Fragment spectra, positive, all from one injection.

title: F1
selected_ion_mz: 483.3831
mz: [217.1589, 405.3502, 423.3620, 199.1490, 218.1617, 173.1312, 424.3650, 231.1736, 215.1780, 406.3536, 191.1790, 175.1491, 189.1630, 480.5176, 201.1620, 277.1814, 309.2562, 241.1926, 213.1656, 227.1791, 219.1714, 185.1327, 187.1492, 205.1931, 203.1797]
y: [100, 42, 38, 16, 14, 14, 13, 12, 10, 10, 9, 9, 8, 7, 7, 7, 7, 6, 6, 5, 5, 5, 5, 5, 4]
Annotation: Ion C32H51O3+, likely [M+H]+ of C32H50O3; structure open. (p = 0.85). Retention 620 s.
Assigned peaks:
  423.3620 C30H47O+ (C2H4O2 lost)
  405.3502 C30H45+ (C2H6O3 lost)
  309.2562 C23H33+ (C9H18O3 lost)
  231.1736 C16H23O+
  227.1791 C17H23+
  217.1589 C15H21O+
  203.1797 C15H23+
  191.1790 C14H23+
  189.1630 C14H21+
  185.1327 C14H17+

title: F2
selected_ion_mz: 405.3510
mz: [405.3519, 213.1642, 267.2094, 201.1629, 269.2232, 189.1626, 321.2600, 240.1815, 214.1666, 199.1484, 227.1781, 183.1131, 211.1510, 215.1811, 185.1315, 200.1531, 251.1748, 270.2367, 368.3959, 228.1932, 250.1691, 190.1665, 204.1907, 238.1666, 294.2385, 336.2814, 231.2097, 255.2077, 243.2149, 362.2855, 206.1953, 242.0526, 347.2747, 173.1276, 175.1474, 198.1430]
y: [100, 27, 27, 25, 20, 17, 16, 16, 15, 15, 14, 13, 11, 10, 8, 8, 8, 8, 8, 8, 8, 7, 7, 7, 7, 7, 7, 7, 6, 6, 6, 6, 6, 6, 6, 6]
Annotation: Best ion formula, uncertain: C30H45+. Retention 621 s.

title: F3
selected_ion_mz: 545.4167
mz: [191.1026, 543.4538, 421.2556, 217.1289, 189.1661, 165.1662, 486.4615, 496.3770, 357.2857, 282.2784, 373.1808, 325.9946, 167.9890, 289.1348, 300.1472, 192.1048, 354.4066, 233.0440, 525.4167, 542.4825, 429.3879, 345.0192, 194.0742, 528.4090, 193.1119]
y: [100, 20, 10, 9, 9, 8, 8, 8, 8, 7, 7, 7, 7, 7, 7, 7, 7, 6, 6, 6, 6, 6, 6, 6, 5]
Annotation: Best ion formula, uncertain: C32H58NaO5+. Another ion of the same compound would help confirm this. Retention 630 s.

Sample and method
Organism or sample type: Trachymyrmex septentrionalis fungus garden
Acquired on: maXis
Sample: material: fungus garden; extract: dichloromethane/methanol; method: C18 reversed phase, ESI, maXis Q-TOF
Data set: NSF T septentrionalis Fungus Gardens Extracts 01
